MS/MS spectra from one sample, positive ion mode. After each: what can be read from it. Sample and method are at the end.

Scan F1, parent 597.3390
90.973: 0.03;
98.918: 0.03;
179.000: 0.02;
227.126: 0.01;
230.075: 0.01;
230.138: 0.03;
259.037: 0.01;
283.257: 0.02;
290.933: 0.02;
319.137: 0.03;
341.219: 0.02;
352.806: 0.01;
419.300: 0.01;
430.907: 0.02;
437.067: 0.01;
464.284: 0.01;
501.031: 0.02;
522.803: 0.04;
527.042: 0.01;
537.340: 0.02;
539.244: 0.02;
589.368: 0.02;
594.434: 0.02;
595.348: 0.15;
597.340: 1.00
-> Ion formula C30H54KO9+; adduct and structure open. Another ion of the same compound would help confirm this. Elutes at 13.6 min.

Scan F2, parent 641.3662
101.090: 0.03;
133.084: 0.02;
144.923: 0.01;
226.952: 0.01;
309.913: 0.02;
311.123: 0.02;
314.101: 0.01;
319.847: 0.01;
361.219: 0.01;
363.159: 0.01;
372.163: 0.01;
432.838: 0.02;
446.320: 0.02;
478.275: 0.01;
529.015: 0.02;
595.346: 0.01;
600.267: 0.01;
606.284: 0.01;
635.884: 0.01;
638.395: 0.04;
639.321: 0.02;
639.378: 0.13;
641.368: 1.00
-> Ion formula C32H58KO10+; adduct and structure open. Another ion of the same compound would help confirm this. Elutes at 13.6 min.

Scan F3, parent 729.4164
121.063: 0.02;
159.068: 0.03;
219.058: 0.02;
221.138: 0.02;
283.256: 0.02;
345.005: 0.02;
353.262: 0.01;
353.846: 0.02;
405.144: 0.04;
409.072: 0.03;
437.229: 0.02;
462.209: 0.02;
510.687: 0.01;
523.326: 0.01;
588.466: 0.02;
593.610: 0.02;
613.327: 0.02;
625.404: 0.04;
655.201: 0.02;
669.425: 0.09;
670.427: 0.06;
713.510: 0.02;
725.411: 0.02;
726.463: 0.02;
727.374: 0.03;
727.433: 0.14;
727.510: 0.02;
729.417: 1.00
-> Ion formula C36H66KO12+; adduct and structure open. Another ion of the same compound would help confirm this. Elutes at 13.5 min.

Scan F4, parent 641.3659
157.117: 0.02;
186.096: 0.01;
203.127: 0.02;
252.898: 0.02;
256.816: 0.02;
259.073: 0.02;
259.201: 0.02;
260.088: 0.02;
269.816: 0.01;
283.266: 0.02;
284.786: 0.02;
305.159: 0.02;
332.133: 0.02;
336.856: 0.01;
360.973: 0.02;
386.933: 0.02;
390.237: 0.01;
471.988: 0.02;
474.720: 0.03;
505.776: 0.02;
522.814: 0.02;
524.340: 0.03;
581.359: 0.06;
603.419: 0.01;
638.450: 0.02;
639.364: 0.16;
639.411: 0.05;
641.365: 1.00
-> Ion formula C32H58KO10+; adduct and structure open. Another ion of the same compound would help confirm this. Elutes at 13.6 min.

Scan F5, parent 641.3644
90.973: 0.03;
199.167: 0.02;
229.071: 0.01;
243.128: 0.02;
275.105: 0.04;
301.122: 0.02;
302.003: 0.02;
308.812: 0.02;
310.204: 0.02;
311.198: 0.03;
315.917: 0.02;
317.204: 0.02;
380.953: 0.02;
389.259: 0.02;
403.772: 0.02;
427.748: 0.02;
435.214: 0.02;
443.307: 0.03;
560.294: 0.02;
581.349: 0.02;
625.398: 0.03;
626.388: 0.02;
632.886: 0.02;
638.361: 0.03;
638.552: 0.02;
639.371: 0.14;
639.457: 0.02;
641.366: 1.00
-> Ion formula C32H58KO10+; adduct and structure open. Another ion of the same compound would help confirm this. Elutes at 13.6 min.

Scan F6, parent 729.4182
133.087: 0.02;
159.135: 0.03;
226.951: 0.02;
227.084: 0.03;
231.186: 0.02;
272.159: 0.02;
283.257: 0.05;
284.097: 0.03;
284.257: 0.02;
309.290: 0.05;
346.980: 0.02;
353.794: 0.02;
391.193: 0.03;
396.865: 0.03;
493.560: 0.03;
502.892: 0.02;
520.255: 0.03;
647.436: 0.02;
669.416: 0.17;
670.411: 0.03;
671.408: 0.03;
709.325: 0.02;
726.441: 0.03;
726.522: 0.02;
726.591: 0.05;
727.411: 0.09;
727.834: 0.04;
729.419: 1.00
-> Ion formula C36H66KO12+; adduct and structure open. Another ion of the same compound would help confirm this. Elutes at 13.7 min.

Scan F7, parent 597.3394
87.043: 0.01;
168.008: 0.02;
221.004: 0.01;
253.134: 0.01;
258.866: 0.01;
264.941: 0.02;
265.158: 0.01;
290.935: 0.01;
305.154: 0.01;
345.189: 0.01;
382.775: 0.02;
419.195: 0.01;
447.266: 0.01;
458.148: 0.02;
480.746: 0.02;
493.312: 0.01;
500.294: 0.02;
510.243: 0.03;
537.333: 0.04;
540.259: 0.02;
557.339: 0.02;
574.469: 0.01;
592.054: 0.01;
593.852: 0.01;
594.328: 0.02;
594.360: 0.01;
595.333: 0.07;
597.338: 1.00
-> Ion formula C30H54KO9+; adduct and structure open. Another ion of the same compound would help confirm this. Elutes at 13.7 min.

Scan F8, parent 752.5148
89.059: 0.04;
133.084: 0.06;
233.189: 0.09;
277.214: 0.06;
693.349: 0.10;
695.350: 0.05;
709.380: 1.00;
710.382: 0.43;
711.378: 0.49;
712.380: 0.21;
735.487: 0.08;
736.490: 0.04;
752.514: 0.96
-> Ion formula C38H74NO13+; adduct and structure open. Much of the strong signal is not assigned to this ion. Elutes at 13.7 min.

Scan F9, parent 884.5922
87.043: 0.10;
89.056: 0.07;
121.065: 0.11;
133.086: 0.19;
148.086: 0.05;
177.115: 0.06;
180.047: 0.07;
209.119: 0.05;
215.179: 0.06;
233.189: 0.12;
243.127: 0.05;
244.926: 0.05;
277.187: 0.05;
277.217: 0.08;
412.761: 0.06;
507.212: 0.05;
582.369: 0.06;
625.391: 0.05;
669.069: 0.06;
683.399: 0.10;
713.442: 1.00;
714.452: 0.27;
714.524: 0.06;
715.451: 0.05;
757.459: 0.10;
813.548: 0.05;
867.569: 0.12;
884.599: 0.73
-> Losses from the precursor: NH3 to 867.569. By mass alone: 87.043 C4H7O2+. No formula scored well. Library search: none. Elutes at 13.5 min.

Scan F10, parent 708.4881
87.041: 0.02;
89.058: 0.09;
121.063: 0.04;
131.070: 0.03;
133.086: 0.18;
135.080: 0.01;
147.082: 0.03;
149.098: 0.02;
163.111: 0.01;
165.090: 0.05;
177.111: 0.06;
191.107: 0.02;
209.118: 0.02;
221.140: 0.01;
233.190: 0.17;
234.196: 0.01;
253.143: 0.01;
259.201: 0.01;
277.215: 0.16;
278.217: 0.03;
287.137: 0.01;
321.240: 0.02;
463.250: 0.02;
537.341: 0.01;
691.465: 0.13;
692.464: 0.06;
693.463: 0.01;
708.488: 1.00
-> [M+NH4]+ of C36H66O12; best candidate, uncertain: Octoxynol-11, CC(C)(C)CC(C)(C)c1ccc(OCCOCCOCCOCCOCCOCCOCCOCCOCCOCCOCCO)cc1. Elutes at 13.6 min.
Peaks: 89.058: C4H9O2+ | 131.070: C6H11O3+ | 133.086: C6H13O3+ | 135.080: C9H11O+ | 163.111: C11H15O+ | 165.090: C10H13O2+ | 177.111: C8H17O4+ | 191.107: C12H15O2+ | 209.118: C12H17O3+ | 233.190: C16H25O+ | 253.143: C14H21O4+ | 277.215: C18H29O2+ | 321.240: C20H33O3+ | 463.250: C22H39O10+ | 691.465: C36H67O12+ (NH3 lost) | 708.488: C36H70NO12+ (precursor)
Candidates for C36H66O12 [M+NH4]+, with the chance of each: Octoxynol-11, CC(C)(C)CC(C)(C)c1ccc(OCCOCCOCCOCCOCCOCCOCCOCCOCCOCCOCCO)cc1 51% | CCCCCCCCc1ccc(OCCOCCOCCOCCOCCOCCOCCOCCOCCOCCOCCO)cc1 11% | other 38%

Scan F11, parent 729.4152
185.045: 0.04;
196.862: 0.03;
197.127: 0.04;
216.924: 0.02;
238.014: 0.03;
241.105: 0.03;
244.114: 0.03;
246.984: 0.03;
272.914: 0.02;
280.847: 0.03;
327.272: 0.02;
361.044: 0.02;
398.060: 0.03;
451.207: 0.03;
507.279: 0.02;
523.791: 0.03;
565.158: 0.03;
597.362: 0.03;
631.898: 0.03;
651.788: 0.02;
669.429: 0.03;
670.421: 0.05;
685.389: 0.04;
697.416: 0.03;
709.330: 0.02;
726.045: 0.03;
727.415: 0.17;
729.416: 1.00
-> Ion formula C36H66KO12+; adduct and structure open. Another ion of the same compound would help confirm this. Elutes at 13.6 min.

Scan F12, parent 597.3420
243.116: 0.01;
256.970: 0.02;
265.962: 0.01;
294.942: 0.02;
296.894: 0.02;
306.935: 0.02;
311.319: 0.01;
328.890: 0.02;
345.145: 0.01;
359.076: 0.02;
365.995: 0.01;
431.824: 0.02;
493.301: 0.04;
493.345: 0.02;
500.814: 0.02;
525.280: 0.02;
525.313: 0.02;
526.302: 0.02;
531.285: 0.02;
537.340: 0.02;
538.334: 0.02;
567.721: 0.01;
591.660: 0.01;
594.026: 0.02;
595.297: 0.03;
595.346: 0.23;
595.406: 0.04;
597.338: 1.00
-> Ion formula C30H54KO9+; adduct and structure open. Another ion of the same compound would help confirm this. Elutes at 13.6 min.

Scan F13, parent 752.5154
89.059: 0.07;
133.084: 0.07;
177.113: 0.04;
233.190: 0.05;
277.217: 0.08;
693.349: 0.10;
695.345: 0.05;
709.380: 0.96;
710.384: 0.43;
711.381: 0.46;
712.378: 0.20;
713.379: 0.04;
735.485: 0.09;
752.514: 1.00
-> Ion formula C38H74NO13+; adduct and structure open. Much of the strong signal is not assigned to this ion. Elutes at 13.6 min.

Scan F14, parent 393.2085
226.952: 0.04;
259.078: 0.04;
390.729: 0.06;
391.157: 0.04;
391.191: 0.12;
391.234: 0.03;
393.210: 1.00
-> Ion formula probably C16H34NaO9+. Another ion of the same compound would help confirm this. Elutes at 13.5 min.

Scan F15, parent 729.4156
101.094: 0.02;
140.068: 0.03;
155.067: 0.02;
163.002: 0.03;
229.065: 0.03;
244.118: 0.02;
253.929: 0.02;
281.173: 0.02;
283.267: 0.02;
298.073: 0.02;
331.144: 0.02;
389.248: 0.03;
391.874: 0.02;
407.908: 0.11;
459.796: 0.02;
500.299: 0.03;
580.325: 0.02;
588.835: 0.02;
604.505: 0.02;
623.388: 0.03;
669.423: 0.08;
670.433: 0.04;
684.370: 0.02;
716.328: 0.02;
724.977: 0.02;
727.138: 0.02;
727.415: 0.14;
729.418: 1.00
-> Ion formula C36H66KO12+; adduct and structure open. Another ion of the same compound would help confirm this. Elutes at 13.7 min.

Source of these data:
Organism or sample type: Citrus sinensis
MS platform: maXis 4G
Material: leaf
Extract: ethanol (100%)
Study: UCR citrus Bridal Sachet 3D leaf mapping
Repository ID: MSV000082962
